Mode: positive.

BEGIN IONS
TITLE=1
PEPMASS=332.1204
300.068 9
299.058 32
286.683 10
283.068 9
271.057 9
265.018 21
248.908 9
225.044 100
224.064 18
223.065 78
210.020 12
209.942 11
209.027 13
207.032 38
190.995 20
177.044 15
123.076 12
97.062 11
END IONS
Reads as siloxane background ion. A better scan would help confirm this. Estimated probability 0.93. Retention 1.1 min.

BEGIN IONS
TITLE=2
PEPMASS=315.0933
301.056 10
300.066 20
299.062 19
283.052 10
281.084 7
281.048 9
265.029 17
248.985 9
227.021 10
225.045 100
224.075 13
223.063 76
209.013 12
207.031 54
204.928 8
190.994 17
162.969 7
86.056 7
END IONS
Reads as siloxane background ion. A better scan would help confirm this. Estimated probability 0.93. Retention 1.1 min.

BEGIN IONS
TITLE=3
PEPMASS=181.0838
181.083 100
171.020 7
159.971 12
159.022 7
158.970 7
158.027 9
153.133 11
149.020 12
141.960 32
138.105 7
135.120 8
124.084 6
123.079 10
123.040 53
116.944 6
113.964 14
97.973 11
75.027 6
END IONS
Tentative composition C8H14NaO3+. The call may need more than this one scan. Retention 1.1 min.

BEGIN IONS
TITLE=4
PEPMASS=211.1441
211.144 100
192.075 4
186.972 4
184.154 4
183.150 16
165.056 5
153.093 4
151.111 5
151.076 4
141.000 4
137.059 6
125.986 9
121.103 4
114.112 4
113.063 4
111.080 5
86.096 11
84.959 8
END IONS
Tentative composition C11H19N2O2+. Retention 1.1 min.

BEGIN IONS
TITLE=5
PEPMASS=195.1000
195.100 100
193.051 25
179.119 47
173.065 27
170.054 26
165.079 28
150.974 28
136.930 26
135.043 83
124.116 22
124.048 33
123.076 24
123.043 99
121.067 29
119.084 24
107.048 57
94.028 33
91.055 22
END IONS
No formula scored well. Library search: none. Retention 1.2 min.

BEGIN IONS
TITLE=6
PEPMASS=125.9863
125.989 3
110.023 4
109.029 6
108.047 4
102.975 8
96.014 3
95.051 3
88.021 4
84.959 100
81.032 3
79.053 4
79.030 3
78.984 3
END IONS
Reads as calcium adduct ion (CaC3H4NO2+). Estimated probability 0.65. Retention 1.2 min.

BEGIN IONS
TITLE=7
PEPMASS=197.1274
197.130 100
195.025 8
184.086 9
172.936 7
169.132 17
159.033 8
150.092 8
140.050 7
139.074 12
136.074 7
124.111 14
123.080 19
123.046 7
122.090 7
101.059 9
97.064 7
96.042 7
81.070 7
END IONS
Tentative composition C10H17N2O2+. A better scan would help confirm this. Retention 1.4 min.

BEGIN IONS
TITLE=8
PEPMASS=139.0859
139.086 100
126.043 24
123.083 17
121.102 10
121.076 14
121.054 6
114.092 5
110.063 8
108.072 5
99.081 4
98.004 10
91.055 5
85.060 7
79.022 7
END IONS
Tentative composition C7H11N2O+. A better scan would help confirm this. Retention 1.4 min.

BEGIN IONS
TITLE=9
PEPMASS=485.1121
485.113 100 C23H21F3N2NaO3S+ (precursor)
480.689 2
444.170 3
365.100 2
356.003 3 C15H7F2N2NaO3S+•
355.047 3
308.895 3
301.054 4 C17H8F2N2Na+
300.052 3
299.082 5
266.948 2
232.924 3
227.063 2
226.056 3
190.997 3
170.020 2
140.016 3
84.960 3
END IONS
Tentative composition C23H21F3N2NaO3S+. Another ion of the same compound would help confirm this. Estimated probability 0.80. Retention 1.4 min.

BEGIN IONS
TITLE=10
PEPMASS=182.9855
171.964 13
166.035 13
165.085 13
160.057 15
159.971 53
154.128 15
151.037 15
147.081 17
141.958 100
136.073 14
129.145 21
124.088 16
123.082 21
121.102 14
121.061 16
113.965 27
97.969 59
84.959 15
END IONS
Reads as inorganic or metal-containing ion. A better scan would help confirm this. Estimated probability 0.78. Retention 1.4 min.

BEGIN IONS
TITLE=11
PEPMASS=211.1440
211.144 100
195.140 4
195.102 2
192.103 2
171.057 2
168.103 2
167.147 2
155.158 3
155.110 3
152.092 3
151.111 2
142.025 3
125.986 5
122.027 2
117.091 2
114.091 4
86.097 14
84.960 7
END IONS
Tentative composition C11H19N2O2+. Retention 1.7 min.

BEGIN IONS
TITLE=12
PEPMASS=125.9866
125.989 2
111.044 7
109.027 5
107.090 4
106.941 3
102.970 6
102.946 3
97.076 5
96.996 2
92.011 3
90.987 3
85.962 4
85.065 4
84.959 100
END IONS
Reads as calcium adduct ion (CaC3H4NO2+). Estimated probability 0.65. Retention 1.8 min.

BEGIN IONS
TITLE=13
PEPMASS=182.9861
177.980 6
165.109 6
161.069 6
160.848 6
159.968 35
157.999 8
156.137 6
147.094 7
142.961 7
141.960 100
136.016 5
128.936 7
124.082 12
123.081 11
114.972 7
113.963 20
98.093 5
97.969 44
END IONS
Reads as iron adduct ion (FeC5H7N2O2+). Estimated probability 0.70. Retention 1.9 min.

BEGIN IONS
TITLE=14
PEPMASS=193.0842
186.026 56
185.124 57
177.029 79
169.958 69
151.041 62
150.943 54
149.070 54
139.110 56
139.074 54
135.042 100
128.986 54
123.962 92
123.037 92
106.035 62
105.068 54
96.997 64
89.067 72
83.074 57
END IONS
No formula scored well. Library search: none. Retention 1.9 min.

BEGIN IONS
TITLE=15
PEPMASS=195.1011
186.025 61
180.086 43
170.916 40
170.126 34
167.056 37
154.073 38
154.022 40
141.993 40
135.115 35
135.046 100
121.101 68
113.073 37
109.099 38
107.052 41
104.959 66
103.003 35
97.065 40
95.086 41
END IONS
Neutral losses: C2H2O3 to 121.101. Low-mass fragments fit 121.101 C9H13+, 95.086 C7H11+. No formula scored well. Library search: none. Retention 2.0 min.

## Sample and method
MS platform: maXis
This injection: method: maXis; run type: blank
Project: UCSF E lenta cultures of 30 isolates
Tags: culture
